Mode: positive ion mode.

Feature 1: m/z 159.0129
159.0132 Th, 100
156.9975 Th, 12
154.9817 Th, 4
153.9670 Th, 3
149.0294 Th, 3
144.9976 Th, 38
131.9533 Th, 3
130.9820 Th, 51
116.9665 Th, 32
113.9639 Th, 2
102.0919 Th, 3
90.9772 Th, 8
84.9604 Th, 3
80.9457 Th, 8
Likely inorganic or metal-containing ion. Confidence 0.80.

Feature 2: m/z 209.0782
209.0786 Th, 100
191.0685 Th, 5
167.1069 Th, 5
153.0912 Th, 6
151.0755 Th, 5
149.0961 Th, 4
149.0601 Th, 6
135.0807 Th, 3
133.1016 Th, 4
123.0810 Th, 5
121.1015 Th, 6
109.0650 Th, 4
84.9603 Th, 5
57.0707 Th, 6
Tentative composition C9H14NaO4+. This spectrum alone may not be enough to confirm it. Confidence 0.68.

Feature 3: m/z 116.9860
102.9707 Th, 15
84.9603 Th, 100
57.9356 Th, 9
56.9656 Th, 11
Likely inorganic or metal-containing ion. Confidence 0.80.

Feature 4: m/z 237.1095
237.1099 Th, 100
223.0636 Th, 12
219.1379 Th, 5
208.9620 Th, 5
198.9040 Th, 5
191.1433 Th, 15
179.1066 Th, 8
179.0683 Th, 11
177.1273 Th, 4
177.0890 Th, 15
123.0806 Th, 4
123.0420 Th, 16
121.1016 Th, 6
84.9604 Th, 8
Neutral losses: C2H4O2 to 177.0890. By mass alone: 121.1016 C9H13+.

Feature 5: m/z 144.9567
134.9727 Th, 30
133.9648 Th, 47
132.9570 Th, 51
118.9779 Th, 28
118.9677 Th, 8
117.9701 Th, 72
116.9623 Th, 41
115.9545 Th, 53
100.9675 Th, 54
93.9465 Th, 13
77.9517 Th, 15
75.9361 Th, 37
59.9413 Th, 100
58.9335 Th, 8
Likely inorganic or metal-containing ion. Confidence 0.80.

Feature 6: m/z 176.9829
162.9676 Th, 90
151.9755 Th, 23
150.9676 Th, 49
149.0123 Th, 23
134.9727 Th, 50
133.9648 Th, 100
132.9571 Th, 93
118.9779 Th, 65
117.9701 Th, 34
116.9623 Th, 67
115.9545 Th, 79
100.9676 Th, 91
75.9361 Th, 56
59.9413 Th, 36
Likely inorganic or metal-containing ion. Confidence 0.80.

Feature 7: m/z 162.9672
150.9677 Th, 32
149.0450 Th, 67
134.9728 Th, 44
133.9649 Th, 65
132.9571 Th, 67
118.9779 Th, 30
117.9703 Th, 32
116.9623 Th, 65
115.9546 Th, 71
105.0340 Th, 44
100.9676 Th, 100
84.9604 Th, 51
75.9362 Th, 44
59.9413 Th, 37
Likely inorganic or metal-containing ion. Confidence 0.80.

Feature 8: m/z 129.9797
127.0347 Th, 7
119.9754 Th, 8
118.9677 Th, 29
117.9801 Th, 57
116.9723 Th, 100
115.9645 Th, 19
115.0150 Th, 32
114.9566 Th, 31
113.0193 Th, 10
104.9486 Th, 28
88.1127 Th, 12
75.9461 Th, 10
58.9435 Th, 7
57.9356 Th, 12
Likely inorganic or metal-containing ion. Confidence 0.80.

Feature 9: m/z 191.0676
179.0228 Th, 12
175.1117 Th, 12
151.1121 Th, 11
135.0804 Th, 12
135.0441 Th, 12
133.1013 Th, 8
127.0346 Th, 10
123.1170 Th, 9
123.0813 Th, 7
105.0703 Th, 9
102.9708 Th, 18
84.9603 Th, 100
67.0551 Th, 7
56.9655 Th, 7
Tentative composition C9H12NaO3+. This ion alone may not settle the call. Much of the strong signal is not assigned to this ion.

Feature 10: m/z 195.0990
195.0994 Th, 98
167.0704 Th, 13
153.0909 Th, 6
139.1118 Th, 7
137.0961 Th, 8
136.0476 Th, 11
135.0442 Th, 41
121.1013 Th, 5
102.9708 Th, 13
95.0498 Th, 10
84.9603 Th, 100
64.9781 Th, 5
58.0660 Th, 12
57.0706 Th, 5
Tentative composition C9H16NaO3+. This spectrum alone may not be enough to confirm it.

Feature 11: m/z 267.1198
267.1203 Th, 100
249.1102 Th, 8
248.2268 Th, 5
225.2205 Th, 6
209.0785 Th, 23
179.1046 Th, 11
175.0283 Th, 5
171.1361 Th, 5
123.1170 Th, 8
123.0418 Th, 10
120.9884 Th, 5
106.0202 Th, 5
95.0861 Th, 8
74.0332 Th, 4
Tentative composition C12H20NaO5+. This scan alone may not settle the call.

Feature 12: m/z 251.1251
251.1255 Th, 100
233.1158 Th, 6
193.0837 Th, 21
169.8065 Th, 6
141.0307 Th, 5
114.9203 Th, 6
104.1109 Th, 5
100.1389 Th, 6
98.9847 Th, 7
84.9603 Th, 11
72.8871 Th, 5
Neutral losses: H2O to 233.1158.

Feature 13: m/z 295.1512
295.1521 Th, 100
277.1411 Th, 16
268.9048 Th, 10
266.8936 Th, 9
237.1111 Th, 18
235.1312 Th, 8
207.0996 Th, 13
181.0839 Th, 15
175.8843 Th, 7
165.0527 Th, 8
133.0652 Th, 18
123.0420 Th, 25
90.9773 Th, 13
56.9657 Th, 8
Neutral losses: H2O to 277.1411, C2H4O2 to 235.1312.

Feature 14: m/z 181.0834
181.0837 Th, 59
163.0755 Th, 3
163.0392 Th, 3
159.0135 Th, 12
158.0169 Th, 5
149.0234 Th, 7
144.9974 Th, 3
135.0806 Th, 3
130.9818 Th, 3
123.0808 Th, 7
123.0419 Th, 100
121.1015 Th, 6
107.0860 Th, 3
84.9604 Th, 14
Tentative composition C8H14NaO3+. Confidence 0.87.
Possible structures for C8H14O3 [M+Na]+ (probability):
  27% 1-hydroxypropyl 2-methylbut-2-enoate, CC=C(C)C(=O)OC(O)CC
  9% 4-hydroxy-4-methylheptane-2,6-dione, CC(=O)CC(C)(O)CC(C)=O
  7% 1-hydroxypropyl 3-methylbut-2-enoate, CCC(O)OC(=O)C=C(C)C
  6% 6-hydroxy-6-methylheptane-2,4-dione, CC(=O)CC(=O)CC(C)(C)O
  51% other

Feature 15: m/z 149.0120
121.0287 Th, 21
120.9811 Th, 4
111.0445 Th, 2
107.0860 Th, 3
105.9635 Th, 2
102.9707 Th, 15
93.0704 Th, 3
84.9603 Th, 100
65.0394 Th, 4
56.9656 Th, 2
Neutral losses: C2H6O to 102.9707.

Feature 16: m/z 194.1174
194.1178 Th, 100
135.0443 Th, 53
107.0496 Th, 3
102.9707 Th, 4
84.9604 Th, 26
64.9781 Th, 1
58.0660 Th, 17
[M]+ of C11H16NO2; best candidate, uncertain: (4-carboxyphenyl)methyl-trimethylazanium, C[N+](C)(C)Cc1ccc(C(=O)O)cc1. Confidence 0.53.
Possible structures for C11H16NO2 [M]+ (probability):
  53% (4-carboxyphenyl)methyl-trimethylazanium, C[N+](C)(C)Cc1ccc(C(=O)O)cc1
  5% (3-carboxyphenyl)methyl-trimethylazanium, C[N+](C)(C)Cc1cccc(C(=O)O)c1
  42% other

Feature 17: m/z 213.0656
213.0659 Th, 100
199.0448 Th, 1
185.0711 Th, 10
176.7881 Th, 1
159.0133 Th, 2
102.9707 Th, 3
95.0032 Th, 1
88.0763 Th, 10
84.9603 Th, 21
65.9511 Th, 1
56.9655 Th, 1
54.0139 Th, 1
Neutral losses: CO to 185.0711. By mass alone: 88.0763 C4H10NO+.

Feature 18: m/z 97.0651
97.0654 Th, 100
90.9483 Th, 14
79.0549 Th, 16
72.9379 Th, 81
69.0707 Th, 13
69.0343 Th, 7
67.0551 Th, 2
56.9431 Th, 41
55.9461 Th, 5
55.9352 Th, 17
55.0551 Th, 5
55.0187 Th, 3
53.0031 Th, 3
Tentative composition C6H9O+. This spectrum alone may not be enough to confirm it. Much of the strong signal is not assigned to this ion.

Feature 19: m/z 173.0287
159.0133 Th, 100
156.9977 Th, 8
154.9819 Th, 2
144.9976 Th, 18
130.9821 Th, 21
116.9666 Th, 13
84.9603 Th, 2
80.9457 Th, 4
Likely magnesium adduct ion: MgC4H6N4ONa+. Confidence 0.83.

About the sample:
Mass spectrometer: Q Exactive
Preparation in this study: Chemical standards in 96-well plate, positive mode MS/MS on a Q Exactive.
Run type: standard
Method: positive mode, Q Exactive
Study: MSMS-Chooser - GNPS00003
